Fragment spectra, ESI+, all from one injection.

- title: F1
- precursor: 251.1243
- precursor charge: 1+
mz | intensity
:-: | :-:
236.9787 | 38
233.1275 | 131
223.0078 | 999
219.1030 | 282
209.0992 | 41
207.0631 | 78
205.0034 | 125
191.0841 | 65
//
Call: Best ion formula, uncertain: C12H20NaO4+. This ion alone may not settle the call. Much of the strong signal is not assigned to this ion. Observed at 547 s.

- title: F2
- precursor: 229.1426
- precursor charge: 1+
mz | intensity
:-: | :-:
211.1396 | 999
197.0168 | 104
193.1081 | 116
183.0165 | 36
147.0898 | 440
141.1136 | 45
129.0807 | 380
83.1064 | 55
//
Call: The ion is C12H21O4+. A better scan would help confirm this. Much of the strong signal is not assigned to this ion. Observed at 547 s.

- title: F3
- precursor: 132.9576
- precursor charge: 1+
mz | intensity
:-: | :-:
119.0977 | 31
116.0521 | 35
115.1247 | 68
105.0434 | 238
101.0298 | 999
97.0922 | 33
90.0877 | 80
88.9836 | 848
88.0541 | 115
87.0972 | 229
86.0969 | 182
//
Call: Reads as inorganic or metal-containing ion. A better scan would help confirm this. (p = 0.76). Observed at 547 s.

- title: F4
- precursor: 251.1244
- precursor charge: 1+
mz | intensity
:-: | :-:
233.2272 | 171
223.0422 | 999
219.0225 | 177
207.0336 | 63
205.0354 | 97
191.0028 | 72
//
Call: The ion is C12H20NaO4+. This ion alone may not settle the call. Much of the strong signal is not assigned to this ion. Observed at 548 s.

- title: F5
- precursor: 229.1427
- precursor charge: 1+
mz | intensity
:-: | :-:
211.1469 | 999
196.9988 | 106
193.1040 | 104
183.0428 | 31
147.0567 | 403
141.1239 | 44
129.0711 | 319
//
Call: The ion is C12H21O4+. A better scan would help confirm this. Much of the strong signal is not assigned to this ion. Observed at 548 s.

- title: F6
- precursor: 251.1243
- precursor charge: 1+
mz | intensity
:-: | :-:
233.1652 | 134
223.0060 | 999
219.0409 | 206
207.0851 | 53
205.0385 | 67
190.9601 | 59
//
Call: Best ion formula, uncertain: C12H20NaO4+. This ion alone may not settle the call. Much of the strong signal is not assigned to this ion. Observed at 549 s.

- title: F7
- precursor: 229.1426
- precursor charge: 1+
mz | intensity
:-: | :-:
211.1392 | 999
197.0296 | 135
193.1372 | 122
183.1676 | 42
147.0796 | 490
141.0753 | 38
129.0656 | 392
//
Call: Best ion formula, uncertain: C12H21O4+. A better scan would help confirm this. Much of the strong signal is not assigned to this ion. Observed at 549 s.

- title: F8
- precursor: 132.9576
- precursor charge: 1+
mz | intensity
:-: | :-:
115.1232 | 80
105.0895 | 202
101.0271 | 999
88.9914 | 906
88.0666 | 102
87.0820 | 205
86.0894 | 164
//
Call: Reads as inorganic or metal-containing ion. A better scan would help confirm this. (p = 0.76). Observed at 549 s.

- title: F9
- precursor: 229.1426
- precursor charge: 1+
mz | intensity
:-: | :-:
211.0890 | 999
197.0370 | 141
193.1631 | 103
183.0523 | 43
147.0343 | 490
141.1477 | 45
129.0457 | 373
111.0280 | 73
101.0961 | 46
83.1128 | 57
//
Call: Best ion formula, uncertain: C12H21O4+. A better scan would help confirm this. Much of the strong signal is not assigned to this ion. Observed at 550 s.

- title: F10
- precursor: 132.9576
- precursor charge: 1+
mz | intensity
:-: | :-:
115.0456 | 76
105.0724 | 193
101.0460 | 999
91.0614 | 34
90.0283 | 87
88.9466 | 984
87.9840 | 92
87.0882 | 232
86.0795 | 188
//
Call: Reads as inorganic or metal-containing ion. A better scan would help confirm this. (p = 0.73). Observed at 550 s.

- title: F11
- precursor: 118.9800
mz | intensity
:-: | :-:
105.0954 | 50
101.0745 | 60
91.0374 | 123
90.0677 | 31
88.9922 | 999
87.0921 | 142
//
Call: Reads as inorganic or metal-containing ion. A better scan would help confirm this. (p = 0.78). Observed at 550 s.

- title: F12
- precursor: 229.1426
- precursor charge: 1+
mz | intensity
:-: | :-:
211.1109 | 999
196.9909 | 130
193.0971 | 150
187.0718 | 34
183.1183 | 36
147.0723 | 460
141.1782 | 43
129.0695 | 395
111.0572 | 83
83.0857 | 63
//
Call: Best ion formula, uncertain: C12H21O4+. A better scan would help confirm this. Much of the strong signal is not assigned to this ion. Observed at 551 s.

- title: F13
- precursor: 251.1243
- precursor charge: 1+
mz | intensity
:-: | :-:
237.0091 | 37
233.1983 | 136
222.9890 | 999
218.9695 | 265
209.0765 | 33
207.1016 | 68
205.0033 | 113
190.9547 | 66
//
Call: Best ion formula, uncertain: C12H20NaO4+. This ion alone may not settle the call. Much of the strong signal is not assigned to this ion. Observed at 551 s.

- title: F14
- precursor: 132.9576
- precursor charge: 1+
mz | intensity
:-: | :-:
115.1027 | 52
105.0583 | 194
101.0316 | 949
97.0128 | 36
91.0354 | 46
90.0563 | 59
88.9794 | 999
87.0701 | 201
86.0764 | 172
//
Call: Reads as inorganic or metal-containing ion. A better scan would help confirm this. (p = 0.66). Observed at 551 s.

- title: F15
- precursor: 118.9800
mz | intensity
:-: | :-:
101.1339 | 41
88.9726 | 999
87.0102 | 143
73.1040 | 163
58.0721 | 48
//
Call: Reads as inorganic or metal-containing ion. A better scan would help confirm this. (p = 0.78). Observed at 551 s.

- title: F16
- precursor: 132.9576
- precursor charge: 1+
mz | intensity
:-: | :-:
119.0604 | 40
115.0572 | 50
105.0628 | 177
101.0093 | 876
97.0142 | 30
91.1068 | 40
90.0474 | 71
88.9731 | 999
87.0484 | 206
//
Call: Reads as inorganic or metal-containing ion. A better scan would help confirm this. (p = 0.74). Observed at 552 s.

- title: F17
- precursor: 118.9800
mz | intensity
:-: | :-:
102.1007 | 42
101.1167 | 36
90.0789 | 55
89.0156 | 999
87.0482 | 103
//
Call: Reads as inorganic or metal-containing ion. A better scan would help confirm this. (p = 0.78). Observed at 552 s.

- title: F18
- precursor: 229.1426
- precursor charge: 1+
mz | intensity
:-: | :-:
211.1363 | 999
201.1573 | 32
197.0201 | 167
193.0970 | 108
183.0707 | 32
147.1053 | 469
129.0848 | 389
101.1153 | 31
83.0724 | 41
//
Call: Best ion formula, uncertain: C12H21O4+. A better scan would help confirm this. Much of the strong signal is not assigned to this ion. Observed at 553 s.

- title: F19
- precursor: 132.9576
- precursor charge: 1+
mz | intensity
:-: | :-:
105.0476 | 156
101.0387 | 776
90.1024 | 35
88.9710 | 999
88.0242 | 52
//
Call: Reads as inorganic or metal-containing ion. A better scan would help confirm this. (p = 0.73). Observed at 553 s.

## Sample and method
Species: Homo sapiens
Acquired on: LTQ Orbitrap Velos (Thermo Scientific)
Preparation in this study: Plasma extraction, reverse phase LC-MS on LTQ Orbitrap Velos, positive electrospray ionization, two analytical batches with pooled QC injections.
Material: maternal plasma
Dataset: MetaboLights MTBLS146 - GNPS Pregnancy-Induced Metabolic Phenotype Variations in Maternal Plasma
